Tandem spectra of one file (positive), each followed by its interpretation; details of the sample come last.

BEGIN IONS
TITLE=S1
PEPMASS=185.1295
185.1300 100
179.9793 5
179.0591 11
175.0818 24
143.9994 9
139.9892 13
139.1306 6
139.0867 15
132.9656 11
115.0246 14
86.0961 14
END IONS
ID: Neutral losses: C2H6O to 139.0867. Small ions: 86.0961 C5H12N+. Elutes at 11.7 min.

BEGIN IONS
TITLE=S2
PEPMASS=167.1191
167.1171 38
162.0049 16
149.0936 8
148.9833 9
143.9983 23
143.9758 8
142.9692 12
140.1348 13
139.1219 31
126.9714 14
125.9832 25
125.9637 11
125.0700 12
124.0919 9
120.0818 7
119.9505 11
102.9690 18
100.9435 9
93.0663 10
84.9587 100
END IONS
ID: Best ion formula, uncertain: C9H15N2O+. This scan alone may not settle the call. Much of the strong signal is not assigned to this ion. Elutes at 10.4 min.

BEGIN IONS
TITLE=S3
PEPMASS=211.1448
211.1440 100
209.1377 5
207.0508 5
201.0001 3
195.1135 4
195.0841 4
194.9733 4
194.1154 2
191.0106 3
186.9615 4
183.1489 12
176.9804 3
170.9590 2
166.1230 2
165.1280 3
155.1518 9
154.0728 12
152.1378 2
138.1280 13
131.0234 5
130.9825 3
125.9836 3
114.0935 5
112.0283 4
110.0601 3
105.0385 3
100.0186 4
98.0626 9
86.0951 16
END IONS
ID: Neutral losses: CO to 183.1489, CH3NO to 166.1230. [M+H]+ of C11H18N2O2; a weak lead is Cyclo(proline-leucine), CC(C)CC1NC(=O)C2CCCN2C1=O or something close to it. Elutes at 12.9 min.

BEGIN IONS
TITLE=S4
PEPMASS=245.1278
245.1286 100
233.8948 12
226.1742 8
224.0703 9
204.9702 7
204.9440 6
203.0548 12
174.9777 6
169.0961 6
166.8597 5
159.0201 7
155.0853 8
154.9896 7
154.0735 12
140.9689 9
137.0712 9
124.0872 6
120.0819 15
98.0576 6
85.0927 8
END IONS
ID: Best ion formula, uncertain: C14H17N2O2+. Elutes at 12.9 min.

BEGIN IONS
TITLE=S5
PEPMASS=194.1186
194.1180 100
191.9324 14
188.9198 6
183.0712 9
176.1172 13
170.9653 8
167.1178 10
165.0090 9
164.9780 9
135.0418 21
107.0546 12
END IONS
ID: Best ion formula, uncertain: C11H16NO2+. This scan alone may not settle the call. Elutes at 11.0 min.

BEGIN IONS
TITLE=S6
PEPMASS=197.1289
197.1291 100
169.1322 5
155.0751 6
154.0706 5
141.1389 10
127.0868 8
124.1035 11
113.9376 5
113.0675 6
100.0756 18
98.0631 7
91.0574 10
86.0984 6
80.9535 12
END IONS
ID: Best ion formula, uncertain: C10H17N2O2+. Elutes at 11.8 min.

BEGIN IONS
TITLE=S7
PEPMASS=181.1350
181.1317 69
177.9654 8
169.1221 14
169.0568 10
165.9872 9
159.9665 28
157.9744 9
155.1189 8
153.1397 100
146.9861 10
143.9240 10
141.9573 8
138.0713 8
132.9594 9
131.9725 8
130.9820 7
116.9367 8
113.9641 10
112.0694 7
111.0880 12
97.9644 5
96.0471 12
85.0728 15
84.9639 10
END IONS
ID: Neutral losses: CO to 153.1397. Best ion formula, uncertain: C10H17N2O+. This scan alone may not settle the call. Elutes at 11.3 min.

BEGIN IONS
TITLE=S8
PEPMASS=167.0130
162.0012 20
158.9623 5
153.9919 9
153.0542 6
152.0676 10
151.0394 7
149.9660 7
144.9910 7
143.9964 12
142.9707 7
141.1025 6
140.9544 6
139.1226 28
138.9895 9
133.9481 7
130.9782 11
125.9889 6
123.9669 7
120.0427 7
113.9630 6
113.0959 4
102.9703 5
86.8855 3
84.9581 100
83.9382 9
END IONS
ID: Reads as inorganic or metal-containing ion. This scan alone may not settle the call. Estimated probability 0.72. Elutes at 10.3 min.

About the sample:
Study organism: Homo sapiens
Acquired on: maXis
Preparation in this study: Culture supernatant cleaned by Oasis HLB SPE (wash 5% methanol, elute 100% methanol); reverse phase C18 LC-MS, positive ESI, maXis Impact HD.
This injection: method: C18 reverse phase, positive ESI, maXis Impact HD; setting: anaerobic; medium: reinforced clostridial medium; strain: Bacteroides dorei CL02T12C06; extract: SPE, 100% methanol elution; material: culture supernatant
Dataset: HMP cultures full set
Keywords: bacteria, cultures, gut
